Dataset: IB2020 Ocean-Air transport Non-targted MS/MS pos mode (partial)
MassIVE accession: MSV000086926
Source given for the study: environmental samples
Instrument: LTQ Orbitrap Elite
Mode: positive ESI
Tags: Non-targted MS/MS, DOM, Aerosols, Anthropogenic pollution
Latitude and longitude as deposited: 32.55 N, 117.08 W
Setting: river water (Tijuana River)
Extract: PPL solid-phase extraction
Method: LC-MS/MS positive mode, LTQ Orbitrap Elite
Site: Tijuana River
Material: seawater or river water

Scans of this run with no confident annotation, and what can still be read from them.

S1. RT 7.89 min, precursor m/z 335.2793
m/z 69.070 17% "C5H9+" / 83.085 17% "C6H11+" / 85.101 10% "C6H13+" / 89.059 98% / 97.101 32% "C7H13+" / 105.069 7% "C8H9+" / 107.069 15% "C4H11O3+" / 111.116 18% "C8H15+" / 115.038 9% "C5H7O3+" / 121.100 9% "C9H13+" / 133.085 44% / 151.096 81% "C6H15O4+ (loss of C12H24O)" / 178.086 8% / 193.133 12% / 275.140 22% / 285.148 9% / 303.136 29% / 317.185 100%
Annotation: Likely formula C18H38O5 ([M+H]+, ion C18H39O5+).
Chance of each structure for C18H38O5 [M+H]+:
2-[2-[2-(2-decoxyethoxy)ethoxy]ethoxy]ethanol, CCCCCCCCCCOCCOCCOCCOCCO, p=0.31
12-[2-[2-(2-hydroxyethoxy)ethoxy]ethoxy]dodecan-1-ol, OCCCCCCCCCCCCOCCOCCOCCO, p=0.07
2-[2-[2-[2-(3-methylnonoxy)ethoxy]ethoxy]ethoxy]ethanol, CCCCCCC(C)CCOCCOCCOCCOCCO, p=0.05
1-[2-[2-(2-hydroxyethoxy)ethoxy]ethoxy]dodecan-2-ol, CCCCCCCCCCC(O)COCCOCCOCCO, p=0.05
something else, p=0.52

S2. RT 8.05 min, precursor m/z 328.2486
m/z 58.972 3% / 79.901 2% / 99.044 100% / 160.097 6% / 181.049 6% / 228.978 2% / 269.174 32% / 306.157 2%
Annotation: Losses from the precursor: C3H9N to 269.174. Formula candidates: C18H34NO4+, score 0.84. Under C18H34NO4+: peaks explained: 269.174 C15H25O4+, 160.097 C7H14NO3+, 99.044 C5H7O2+. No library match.

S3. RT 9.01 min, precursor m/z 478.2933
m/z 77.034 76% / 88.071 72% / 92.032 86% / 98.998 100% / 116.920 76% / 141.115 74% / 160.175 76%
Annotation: The ion is C23H45NO7P+. This scan alone may not settle the call.

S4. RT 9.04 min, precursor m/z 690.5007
m/z 57.070 5% "C4H9+" / 69.069 3% / 71.085 18% "C5H11+" / 73.064 5% "C4H9O+" / 85.101 18% "C6H13+" / 87.044 8% "C4H7O2+" / 89.059 100% "C4H9O2+" / 107.070 9% "C4H11O3+" / 117.090 11% "C6H13O2+" / 127.147 6% "C9H19+" / 130.085 3% / 131.069 4% / 133.085 76% "C6H13O3+" / 177.111 19% "C8H17O4+" / 203.038 2% / 215.199 5% "C13H27O2+"
Annotation: Tentatively CCCCCCCCCOCCOCCOCCOCCOCCOCCOCCOCCOCCOCCOCCOCCO (C33H68O13, [M+NH4]+). Class: Organooxygen compounds.
Chance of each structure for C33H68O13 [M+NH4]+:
CCCCCCCCCOCCOCCOCCOCCOCCOCCOCCOCCOCCOCCOCCOCCO, p=0.52
something else, p=0.48

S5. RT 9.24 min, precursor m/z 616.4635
m/z 71.085 3% / 85.101 5% "C6H13+" / 89.059 15% "C4H9O2+" / 133.085 17% "C6H13O3+" / 177.112 4% / 182.838 2% / 281.127 3% / 313.153 98% / 314.157 100% / 316.171 4% / 432.158 2% / 493.249 5% / 494.259 4%
Annotation: Tentatively CCCCCCCCCCOCCOCCOCCOCCOCCOCCOCCOCCOCCOCCO or a related isomer (C30H62O11, [M+NH4]+). Class: Organooxygen compounds. This scan alone may not settle the call.
Chance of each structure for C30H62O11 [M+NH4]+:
CCCCCCCCCCOCCOCCOCCOCCOCCOCCOCCOCCOCCOCCO, p=0.39
something else, p=0.61

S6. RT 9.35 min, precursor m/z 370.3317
m/z 70.064 4% "C4H8N+" / 88.075 100% "C4H10NO+" / 106.086 33% "C4H12NO2+" / 309.277 80% "C20H37O2+ (loss of C2H7NO)" / 370.329 47% "C22H44NO3+ (precursor)"
Annotation: Likely the lipid FA 18:1 amide of diethanolamine (C22H43NO3, [M+H]+).

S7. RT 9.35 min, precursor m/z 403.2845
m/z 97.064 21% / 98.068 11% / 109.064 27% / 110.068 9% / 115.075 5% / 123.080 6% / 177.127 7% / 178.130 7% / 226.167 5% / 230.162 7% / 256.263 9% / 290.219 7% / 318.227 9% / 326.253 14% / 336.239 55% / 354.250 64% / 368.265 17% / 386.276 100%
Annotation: The ion is C25H39O4+. This scan alone may not settle the call. Some main peaks are unassigned, so the spectrum may be mixed.

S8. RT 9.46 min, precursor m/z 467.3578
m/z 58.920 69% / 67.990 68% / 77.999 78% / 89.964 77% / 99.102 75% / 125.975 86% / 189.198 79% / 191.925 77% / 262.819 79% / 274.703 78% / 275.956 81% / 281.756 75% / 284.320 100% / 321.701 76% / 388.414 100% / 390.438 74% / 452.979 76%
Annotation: The ion is C24H51O8+. This scan alone may not settle the call.

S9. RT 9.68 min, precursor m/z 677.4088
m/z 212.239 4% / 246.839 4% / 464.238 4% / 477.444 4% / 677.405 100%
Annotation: Ion formula probably C32H62NaO13+. Another ion of the same compound would help confirm this.

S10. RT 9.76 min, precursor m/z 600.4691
m/z 71.085 2% / 85.100 3% / 87.043 4% / 89.059 81% "C4H9O2+" / 107.070 5% "C4H11O3+" / 117.054 4% "C5H9O3+" / 130.085 2% / 131.069 3% / 133.085 100% "C6H13O3+" / 151.095 2% / 177.111 28% "C8H17O4+" / 215.127 21% "C11H19O4+" / 221.136 3% / 239.147 3% / 311.293 25% "C20H39O2+" / 327.197 3% / 415.250 6%
Annotation: [M+NH4]+ of C30H62O10; probably Polidocanol, CCCCCCCCCCCCOCCOCCOCCOCCOCCOCCOCCOCCOCCO or a near isomer. Class: Organooxygen compounds.
Chance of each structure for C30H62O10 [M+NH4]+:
Polidocanol, CCCCCCCCCCCCOCCOCCOCCOCCOCCOCCOCCOCCOCCO, p=0.84
something else, p=0.16

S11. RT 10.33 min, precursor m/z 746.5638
m/z 57.070 8% "C4H9+" / 71.085 14% "C5H11+" / 73.065 6% "C4H9O+" / 84.995 3% / 85.101 15% "C6H13+" / 87.044 8% "C4H7O2+" / 89.059 100% "C4H9O2+" / 99.116 4% "C7H15+" / 107.070 8% "C4H11O3+" / 113.132 3% / 117.091 9% "C6H13O2+" / 131.070 3% / 133.085 78% "C6H13O3+" / 177.111 17% "C8H17O4+" / 197.830 3% / 280.156 3% / 375.082 3% / 700.812 3%
Annotation: Likely formula C37H76O13 ([M+NH4]+, ion C37H80NO13+).
Chance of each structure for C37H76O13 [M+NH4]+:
CCCCCCCCCCCCCOCCOCCOCCOCCOCCOCCOCCOCCOCCOCCOCCOCCO, p=0.37
CC(C)CCCCCCCCCCOCCOCCOCCOCCOCCOCCOCCOCCOCCOCCOCCOCCO, p=0.04
something else, p=0.59

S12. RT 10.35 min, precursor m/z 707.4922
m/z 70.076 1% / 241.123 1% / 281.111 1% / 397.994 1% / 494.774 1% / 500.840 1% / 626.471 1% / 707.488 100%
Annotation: The ion is C35H72NaO12+. Another ion of the same compound would help confirm this.

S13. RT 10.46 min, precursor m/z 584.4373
m/z 57.070 8% "C4H9+" / 59.049 9% "C3H7O+" / 71.085 20% "C5H11+" / 85.101 8% "C6H13+" / 89.059 22% "C4H9O2+" / 99.117 2% / 111.117 3% / 113.132 2% / 115.086 4% / 117.054 100% "C5H9O3+" / 117.091 8% "C6H13O2+" / 133.086 14% "C6H13O3+" / 135.101 2% / 161.080 10% "C7H13O4+" / 177.112 3% / 227.199 11% "C14H27O2+" / 255.231 19% "C16H31O2+" / 283.263 14% "C18H35O2+"
Annotation: Tentatively CCCCCCCCCCCCOCCOCCOCCOCCOCCOCCOCCOCC(=O)OC or a related isomer (C29H58O10, [M+NH4]+). Class: Carboxylic acids and derivatives.
Chance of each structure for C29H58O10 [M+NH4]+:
CCCCCCCCCCCCOCCOCCOCCOCCOCCOCCOCCOCC(=O)OC, p=0.57
something else, p=0.43

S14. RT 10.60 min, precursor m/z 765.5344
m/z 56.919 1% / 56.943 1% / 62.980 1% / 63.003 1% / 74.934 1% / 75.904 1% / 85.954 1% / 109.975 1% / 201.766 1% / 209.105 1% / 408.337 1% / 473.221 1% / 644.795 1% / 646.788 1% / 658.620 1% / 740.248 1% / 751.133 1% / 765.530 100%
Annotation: Ion formula probably C38H78NaO13+. Another ion of the same compound would help confirm this.

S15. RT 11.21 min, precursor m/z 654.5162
m/z 84.080 11% / 115.086 6% / 129.102 6% / 130.105 4% / 144.102 7% / 144.810 4% / 255.231 4% "C16H31O2+" / 283.263 70% "C18H35O2+" / 284.265 28% / 311.293 100% "C20H39O2+" / 312.297 85% / 341.266 4% / 370.328 16% / 371.334 12% / 398.362 20% / 399.363 11% / 411.358 10% / 412.359 10%
Annotation: Tentatively CCCCCCCCCCCCCCCCCC(=O)OCCOCCOCCOCCOCCOCCOCCOCCO or a related isomer (C34H68O10, [M+NH4]+). Class: Fatty Acyls. This scan alone may not settle the call.
Chance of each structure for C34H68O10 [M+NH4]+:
CCCCCCCCCCCCCCCCCC(=O)OCCOCCOCCOCCOCCOCCOCCOCCO, p=0.60
CC(C)CCCCCCCCCCCCCCC(=O)OCCOCCOCCOCCOCCOCCOCCOCCO, p=0.04
something else, p=0.36

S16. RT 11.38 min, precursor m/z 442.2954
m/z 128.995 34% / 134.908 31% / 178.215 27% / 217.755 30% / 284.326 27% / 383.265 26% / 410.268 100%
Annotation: Ion formula probably C27H40NO4+.

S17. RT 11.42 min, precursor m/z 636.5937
m/z 281.246 5% "C18H33O2+" / 283.262 100% "C18H35O2+" / 309.277 86% "C20H37O2+" / 311.293 6% "C20H39O2+"
Annotation: Likely formula C40H78NO4 ([M]+, ion C40H78NO4+). Class: Fatty Acyls.
Chance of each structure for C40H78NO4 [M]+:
CCCCCCCCC=CCCCCCCCC(=O)OCC[N+](C)(C)CCOC(=O)CCCCCCCCCCCCCCC (in silico), p=0.21
something else, p=0.79

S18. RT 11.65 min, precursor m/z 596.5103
m/z 64.019 4% / 71.085 10% "C5H11+" / 85.100 6% "C6H13+" / 89.059 47% / 99.999 4% / 107.069 4% / 133.085 31% / 177.111 9% / 204.099 4% / 255.231 27% "C16H31O2+" / 269.247 100% "C17H33O2+" / 283.262 99% "C18H35O2+" / 284.290 5% / 297.278 28% "C19H37O2+" / 311.293 13% "C20H39O2+" / 332.283 4% / 387.290 4% / 417.012 4%
Annotation: Ion formula probably C32H70NO8+.
Chance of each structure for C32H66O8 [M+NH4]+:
CCCCCCCCCCCCCCCCCCOCCOCCOCCOCCOCCOCCOCCO, p=0.48
something else, p=0.52

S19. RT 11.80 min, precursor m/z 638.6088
m/z 283.262 99% "C18H35O2+" / 284.265 2% / 311.294 100% "C20H39O2+"
Annotation: Ion formula probably C40H80NO4+.

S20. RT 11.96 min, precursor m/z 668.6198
m/z 283.263 98% "C18H35O2+" / 311.294 100% "C20H39O2+" / 312.298 4% / 668.613 3% "C41H82NO5+ (precursor)"
Annotation: Ion formula probably C41H82NO5+.

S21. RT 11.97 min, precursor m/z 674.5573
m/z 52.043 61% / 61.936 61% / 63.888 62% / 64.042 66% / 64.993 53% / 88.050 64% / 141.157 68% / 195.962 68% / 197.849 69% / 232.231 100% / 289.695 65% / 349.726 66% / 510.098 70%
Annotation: The ion is C38H76NO8+. This scan alone may not settle the call.

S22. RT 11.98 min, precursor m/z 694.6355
m/z 309.278 84% "C20H37O2+" / 311.294 100% "C20H39O2+" / 339.326 5%
Annotation: Ion formula probably C43H84NO5+.

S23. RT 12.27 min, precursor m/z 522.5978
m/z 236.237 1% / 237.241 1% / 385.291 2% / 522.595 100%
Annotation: The ion is C36H76N+.

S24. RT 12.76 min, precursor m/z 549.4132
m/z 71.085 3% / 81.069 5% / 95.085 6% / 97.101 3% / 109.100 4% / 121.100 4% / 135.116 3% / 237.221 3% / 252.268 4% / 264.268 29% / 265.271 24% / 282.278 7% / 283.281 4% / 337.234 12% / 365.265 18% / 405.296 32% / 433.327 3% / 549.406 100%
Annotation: Fragments with one fitting formula: 135.116 C10H15+, 121.100 C9H13+, 109.100 C8H13+, 97.101 C7H13+, 95.085 C7H11+, 81.069 C6H9+, 71.085 C5H11+. Formula: undetermined. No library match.

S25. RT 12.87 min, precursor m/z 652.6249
m/z 283.262 36% "C18H35O2+" / 297.278 87% "C19H37O2+" / 309.278 22% "C20H37O2+" / 311.293 100% "C20H39O2+" / 323.295 4% / 325.309 5% "C21H41O2+" / 368.353 4% / 370.330 13% "C22H44NO3+" / 396.346 11% "C24H46NO3+"
Annotation: Ion formula probably C41H82NO4+.
